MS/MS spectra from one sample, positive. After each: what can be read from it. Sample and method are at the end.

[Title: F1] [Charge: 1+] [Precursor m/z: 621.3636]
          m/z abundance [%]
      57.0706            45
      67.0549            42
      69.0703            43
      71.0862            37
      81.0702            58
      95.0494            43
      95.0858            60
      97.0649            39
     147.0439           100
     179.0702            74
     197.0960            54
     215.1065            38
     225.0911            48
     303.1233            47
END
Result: Low-mass fragments fit 97.0649 C6H9O+, 95.0858 C7H11+, 95.0494 C6H7O+, 81.0702 C6H9+, 71.0862 C5H11+, 69.0703 C5H9+, 67.0549 C5H7+, 57.0706 C4H9+. Retention 464 s.

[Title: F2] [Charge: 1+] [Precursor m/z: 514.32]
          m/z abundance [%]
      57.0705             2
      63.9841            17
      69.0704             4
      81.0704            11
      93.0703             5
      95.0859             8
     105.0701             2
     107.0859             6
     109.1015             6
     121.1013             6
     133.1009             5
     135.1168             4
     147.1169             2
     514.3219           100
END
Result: Low-mass fragments fit 147.1169 C11H15+, 135.1168 C10H15+, 133.1009 C10H13+, 121.1013 C9H13+, 109.1015 C8H13+, 107.0859 C8H11+, 105.0701 C8H9+, 95.0859 C7H11+, 93.0703 C7H9+, 81.0704 C6H9+, 69.0704 C5H9+, 57.0705 C4H9+. Retention 466 s.

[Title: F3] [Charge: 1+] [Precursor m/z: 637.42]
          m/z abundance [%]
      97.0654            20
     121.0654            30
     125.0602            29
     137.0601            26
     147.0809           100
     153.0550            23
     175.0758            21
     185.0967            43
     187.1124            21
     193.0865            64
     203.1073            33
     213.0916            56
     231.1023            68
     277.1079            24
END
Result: Low-mass fragments fit 153.0550 C8H9O3+, 125.0602 C7H9O2+, 121.0654 C8H9O+, 97.0654 C6H9O+. Retention 470 s.

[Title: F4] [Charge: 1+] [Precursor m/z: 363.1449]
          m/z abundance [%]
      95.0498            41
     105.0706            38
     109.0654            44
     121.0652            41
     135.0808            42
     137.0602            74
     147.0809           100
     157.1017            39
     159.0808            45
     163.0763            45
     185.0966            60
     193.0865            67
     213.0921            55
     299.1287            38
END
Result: Low-mass fragments fit 157.1017 C12H13+, 137.0602 C8H9O2+, 135.0808 C9H11O+, 121.0652 C8H9O+, 109.0654 C7H9O+, 105.0706 C8H9+, 95.0498 C6H7O+. Retention 471 s.

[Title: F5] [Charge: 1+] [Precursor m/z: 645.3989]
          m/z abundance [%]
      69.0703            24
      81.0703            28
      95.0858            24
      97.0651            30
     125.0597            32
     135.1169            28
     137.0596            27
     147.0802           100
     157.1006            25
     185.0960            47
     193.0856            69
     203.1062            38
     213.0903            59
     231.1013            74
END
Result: Low-mass fragments fit 157.1006 C12H13+, 135.1169 C10H15+, 125.0597 C7H9O2+, 97.0651 C6H9O+, 95.0858 C7H11+, 81.0703 C6H9+, 69.0703 C5H9+. Retention 474 s.

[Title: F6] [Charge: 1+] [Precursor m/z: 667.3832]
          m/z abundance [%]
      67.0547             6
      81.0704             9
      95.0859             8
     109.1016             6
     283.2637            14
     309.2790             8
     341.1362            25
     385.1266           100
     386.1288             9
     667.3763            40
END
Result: Low-mass fragments fit 109.1016 C8H13+, 95.0859 C7H11+, 81.0704 C6H9+, 67.0547 C5H7+. Retention 475 s.

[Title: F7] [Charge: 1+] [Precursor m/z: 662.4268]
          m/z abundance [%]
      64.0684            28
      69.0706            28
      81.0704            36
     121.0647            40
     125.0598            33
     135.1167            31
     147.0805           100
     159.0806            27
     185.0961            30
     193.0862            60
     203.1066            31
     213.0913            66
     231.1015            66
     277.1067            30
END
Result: Low-mass fragments fit 135.1167 C10H15+, 125.0598 C7H9O2+, 121.0647 C8H9O+, 81.0704 C6H9+, 69.0706 C5H9+. Retention 475 s.

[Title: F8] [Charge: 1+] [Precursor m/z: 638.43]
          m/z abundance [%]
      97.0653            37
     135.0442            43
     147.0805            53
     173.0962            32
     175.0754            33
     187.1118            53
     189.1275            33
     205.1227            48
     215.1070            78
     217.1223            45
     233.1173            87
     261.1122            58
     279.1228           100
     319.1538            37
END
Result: Low-mass fragments fit 97.0653 C6H9O+. Retention 477 s.

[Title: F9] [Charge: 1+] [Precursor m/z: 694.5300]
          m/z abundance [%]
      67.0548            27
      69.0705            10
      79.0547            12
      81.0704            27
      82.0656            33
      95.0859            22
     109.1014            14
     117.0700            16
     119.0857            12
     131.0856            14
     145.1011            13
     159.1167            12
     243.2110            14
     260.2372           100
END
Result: Low-mass fragments fit 159.1167 C12H15+, 145.1011 C11H13+, 131.0856 C10H11+, 119.0857 C9H11+, 117.0700 C9H9+, 109.1014 C8H13+, 95.0859 C7H11+, 82.0656 C5H8N+, 81.0704 C6H9+, 79.0547 C6H7+, 69.0705 C5H9+, 67.0548 C5H7+. Retention 480 s.

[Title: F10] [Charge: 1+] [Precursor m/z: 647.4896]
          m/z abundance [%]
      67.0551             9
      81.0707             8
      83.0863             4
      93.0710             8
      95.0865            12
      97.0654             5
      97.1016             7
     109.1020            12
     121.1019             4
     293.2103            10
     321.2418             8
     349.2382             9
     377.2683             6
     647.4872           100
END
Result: Low-mass fragments fit 121.1019 C9H13+, 109.1020 C8H13+, 97.1016 C7H13+, 97.0654 C6H9O+, 83.0863 C6H11+, 81.0707 C6H9+. Retention 483 s.

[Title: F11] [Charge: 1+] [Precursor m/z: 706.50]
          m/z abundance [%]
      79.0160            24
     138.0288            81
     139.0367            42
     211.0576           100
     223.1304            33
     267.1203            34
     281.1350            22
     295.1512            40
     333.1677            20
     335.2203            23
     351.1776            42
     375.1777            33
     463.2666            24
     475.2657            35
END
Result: Unassigned. Retention 484 s.

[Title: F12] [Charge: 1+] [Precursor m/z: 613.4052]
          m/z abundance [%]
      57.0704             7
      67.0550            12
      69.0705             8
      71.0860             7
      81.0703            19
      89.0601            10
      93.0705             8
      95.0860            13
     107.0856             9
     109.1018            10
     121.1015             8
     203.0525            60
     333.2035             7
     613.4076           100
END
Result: Low-mass fragments fit 121.1015 C9H13+, 109.1018 C8H13+, 107.0856 C8H11+, 95.0860 C7H11+, 93.0705 C7H9+, 89.0601 C4H9O2+, 81.0703 C6H9+, 71.0860 C5H11+, 69.0705 C5H9+, 67.0550 C5H7+, 57.0704 C4H9+. Often a marker: 89.0601 (polyethylene glycol unit); isomers are possible. Retention 484 s.

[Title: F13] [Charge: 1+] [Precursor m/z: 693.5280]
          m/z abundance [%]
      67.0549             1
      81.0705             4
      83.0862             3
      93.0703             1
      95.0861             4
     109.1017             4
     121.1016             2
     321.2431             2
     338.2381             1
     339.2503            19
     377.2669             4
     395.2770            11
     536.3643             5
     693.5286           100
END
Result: Low-mass fragments fit 121.1016 C9H13+, 109.1017 C8H13+, 95.0861 C7H11+, 93.0703 C7H9+, 83.0862 C6H11+, 81.0705 C6H9+, 67.0549 C5H7+. Retention 485 s.

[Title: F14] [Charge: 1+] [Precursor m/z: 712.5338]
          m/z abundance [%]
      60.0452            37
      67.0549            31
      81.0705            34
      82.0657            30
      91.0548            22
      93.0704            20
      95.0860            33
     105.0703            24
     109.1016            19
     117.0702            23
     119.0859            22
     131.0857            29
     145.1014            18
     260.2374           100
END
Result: Low-mass fragments fit 145.1014 C11H13+, 131.0857 C10H11+, 119.0859 C9H11+, 117.0702 C9H9+, 109.1016 C8H13+, 105.0703 C8H9+, 95.0860 C7H11+, 93.0704 C7H9+, 91.0548 C7H7+, 82.0657 C5H8N+, 81.0705 C6H9+, 67.0549 C5H7+, 60.0452 C2H6NO+. Often a marker: 91.0548 (benzyl or tropylium); isomers are possible. Retention 488 s.

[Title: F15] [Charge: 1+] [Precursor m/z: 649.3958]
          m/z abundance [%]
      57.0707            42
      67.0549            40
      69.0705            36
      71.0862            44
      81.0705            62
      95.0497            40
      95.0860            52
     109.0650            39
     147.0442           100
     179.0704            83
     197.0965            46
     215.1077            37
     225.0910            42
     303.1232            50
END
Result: Low-mass fragments fit 109.0650 C7H9O+, 95.0860 C7H11+, 95.0497 C6H7O+, 81.0705 C6H9+, 71.0862 C5H11+, 69.0705 C5H9+, 67.0549 C5H7+, 57.0707 C4H9+. Retention 488 s.

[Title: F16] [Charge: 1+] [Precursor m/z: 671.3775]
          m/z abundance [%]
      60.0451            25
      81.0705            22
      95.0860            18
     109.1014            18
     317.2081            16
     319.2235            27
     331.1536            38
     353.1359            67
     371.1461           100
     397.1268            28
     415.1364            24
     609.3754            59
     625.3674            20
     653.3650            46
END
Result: Low-mass fragments fit 109.1014 C8H13+, 95.0860 C7H11+, 81.0705 C6H9+, 60.0451 C2H6NO+. Retention 489 s.

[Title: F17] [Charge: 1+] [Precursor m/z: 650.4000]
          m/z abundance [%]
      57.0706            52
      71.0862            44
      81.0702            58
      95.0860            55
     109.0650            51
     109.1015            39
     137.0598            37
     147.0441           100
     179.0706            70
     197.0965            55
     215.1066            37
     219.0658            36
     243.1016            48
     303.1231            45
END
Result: Low-mass fragments fit 109.1015 C8H13+, 109.0650 C7H9O+, 95.0860 C7H11+, 81.0702 C6H9+, 71.0862 C5H11+, 57.0706 C4H9+. Retention 489 s.

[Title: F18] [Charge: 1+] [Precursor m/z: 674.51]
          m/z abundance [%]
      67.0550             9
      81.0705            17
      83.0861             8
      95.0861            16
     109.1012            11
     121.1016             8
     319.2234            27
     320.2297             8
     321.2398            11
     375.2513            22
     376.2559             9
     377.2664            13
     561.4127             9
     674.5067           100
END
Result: Low-mass fragments fit 121.1016 C9H13+, 109.1012 C8H13+, 95.0861 C7H11+, 83.0861 C6H11+, 81.0705 C6H9+, 67.0550 C5H7+. Retention 490 s.

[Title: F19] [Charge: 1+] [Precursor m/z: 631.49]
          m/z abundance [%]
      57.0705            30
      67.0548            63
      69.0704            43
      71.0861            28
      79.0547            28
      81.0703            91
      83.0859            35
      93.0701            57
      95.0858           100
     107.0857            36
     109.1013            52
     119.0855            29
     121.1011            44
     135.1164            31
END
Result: Low-mass fragments fit 135.1164 C10H15+, 121.1011 C9H13+, 119.0855 C9H11+, 109.1013 C8H13+, 107.0857 C8H11+, 95.0858 C7H11+, 93.0701 C7H9+, 83.0859 C6H11+, 81.0703 C6H9+, 79.0547 C6H7+, 71.0861 C5H11+, 69.0704 C5H9+, 67.0548 C5H7+, 57.0705 C4H9+. Retention 492 s.

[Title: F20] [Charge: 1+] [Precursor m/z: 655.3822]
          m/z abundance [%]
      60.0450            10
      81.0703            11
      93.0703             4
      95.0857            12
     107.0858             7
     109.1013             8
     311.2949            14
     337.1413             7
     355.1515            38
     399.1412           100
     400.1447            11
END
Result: Low-mass fragments fit 109.1013 C8H13+, 107.0858 C8H11+, 95.0857 C7H11+, 81.0703 C6H9+, 60.0450 C2H6NO+. Retention 495 s.

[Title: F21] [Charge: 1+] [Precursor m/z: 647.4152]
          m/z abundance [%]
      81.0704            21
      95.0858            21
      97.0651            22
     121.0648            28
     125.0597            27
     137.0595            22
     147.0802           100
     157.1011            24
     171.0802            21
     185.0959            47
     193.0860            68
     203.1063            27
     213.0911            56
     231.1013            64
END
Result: Low-mass fragments fit 157.1011 C12H13+, 125.0597 C7H9O2+, 121.0648 C8H9O+, 97.0651 C6H9O+, 95.0858 C7H11+, 81.0704 C6H9+. Retention 496 s.

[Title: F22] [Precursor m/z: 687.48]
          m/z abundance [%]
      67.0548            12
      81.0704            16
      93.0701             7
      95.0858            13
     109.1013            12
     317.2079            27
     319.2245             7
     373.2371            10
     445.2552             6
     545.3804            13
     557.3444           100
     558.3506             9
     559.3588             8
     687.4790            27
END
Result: Low-mass fragments fit 109.1013 C8H13+, 95.0858 C7H11+, 93.0701 C7H9+, 81.0704 C6H9+, 67.0548 C5H7+. Retention 498 s.

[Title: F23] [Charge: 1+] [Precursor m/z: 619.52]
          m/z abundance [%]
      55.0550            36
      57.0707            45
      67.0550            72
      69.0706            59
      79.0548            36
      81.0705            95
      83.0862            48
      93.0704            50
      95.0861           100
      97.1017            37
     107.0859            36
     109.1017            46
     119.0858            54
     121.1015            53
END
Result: Low-mass fragments fit 121.1015 C9H13+, 119.0858 C9H11+, 109.1017 C8H13+, 107.0859 C8H11+, 97.1017 C7H13+, 95.0861 C7H11+, 93.0704 C7H9+, 83.0862 C6H11+, 81.0705 C6H9+, 79.0548 C6H7+, 69.0706 C5H9+, 67.0550 C5H7+, 57.0707 C4H9+, 55.0550 C4H7+. Retention 506 s.

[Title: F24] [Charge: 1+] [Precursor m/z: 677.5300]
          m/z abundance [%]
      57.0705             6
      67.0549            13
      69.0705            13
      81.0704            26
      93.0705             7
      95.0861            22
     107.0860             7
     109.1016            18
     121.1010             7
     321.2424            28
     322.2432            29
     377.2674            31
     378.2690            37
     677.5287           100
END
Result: Low-mass fragments fit 121.1010 C9H13+, 109.1016 C8H13+, 107.0860 C8H11+, 95.0861 C7H11+, 93.0705 C7H9+, 81.0704 C6H9+, 69.0705 C5H9+, 67.0549 C5H7+, 57.0705 C4H9+. Retention 506 s.

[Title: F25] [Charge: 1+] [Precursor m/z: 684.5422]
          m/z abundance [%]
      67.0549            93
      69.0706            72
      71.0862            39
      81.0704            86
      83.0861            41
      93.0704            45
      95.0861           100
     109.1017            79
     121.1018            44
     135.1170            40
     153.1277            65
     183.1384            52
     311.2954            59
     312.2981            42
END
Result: Low-mass fragments fit 153.1277 C10H17O+, 135.1170 C10H15+, 121.1018 C9H13+, 109.1017 C8H13+, 95.0861 C7H11+, 93.0704 C7H9+, 83.0861 C6H11+, 81.0704 C6H9+, 71.0862 C5H11+, 69.0706 C5H9+, 67.0549 C5H7+. Retention 507 s.

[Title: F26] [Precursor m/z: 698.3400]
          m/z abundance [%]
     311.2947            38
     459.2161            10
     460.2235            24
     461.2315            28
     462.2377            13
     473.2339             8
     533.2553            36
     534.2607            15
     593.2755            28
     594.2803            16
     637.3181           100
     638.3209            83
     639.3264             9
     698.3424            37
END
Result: No confident match or formula. Retention 507 s.

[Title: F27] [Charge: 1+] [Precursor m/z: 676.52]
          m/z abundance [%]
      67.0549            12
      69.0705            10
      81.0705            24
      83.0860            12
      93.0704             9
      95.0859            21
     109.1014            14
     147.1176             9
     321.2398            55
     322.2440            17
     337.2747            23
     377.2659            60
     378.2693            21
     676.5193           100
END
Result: Low-mass fragments fit 147.1176 C11H15+, 109.1014 C8H13+, 95.0859 C7H11+, 93.0704 C7H9+, 83.0860 C6H11+, 81.0705 C6H9+, 69.0705 C5H9+, 67.0549 C5H7+. Retention 508 s.

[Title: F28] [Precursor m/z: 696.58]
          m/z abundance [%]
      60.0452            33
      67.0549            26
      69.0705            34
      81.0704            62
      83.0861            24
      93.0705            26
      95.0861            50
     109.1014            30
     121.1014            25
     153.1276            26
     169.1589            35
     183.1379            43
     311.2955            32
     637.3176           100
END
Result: Low-mass fragments fit 169.1589 C11H21O+, 153.1276 C10H17O+, 121.1014 C9H13+, 109.1014 C8H13+, 95.0861 C7H11+, 93.0705 C7H9+, 83.0861 C6H11+, 81.0704 C6H9+, 69.0705 C5H9+, 67.0549 C5H7+, 60.0452 C2H6NO+. Retention 509 s.

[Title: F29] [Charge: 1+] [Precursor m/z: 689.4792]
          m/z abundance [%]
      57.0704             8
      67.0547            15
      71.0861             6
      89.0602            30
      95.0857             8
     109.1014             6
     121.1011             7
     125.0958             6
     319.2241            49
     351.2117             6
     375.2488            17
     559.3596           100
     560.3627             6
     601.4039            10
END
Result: Low-mass fragments fit 121.1011 C9H13+, 109.1014 C8H13+, 95.0857 C7H11+, 89.0602 C4H9O2+, 71.0861 C5H11+, 67.0547 C5H7+, 57.0704 C4H9+. Often a marker: 89.0602 (polyethylene glycol unit); isomers are possible. Retention 510 s.

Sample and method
Sample origin: Euphorbiaceae
Acquired on: Q-Exactive Plus
Preparation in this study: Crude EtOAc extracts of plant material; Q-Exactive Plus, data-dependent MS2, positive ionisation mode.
Sample metadata: material: plant crude extract; setting: New Caledonia; extract: ethyl acetate; method: Q-Exactive Plus, ddMS2, positive mode
Data set: New Caledonian Euphorbiaceae part1
Repository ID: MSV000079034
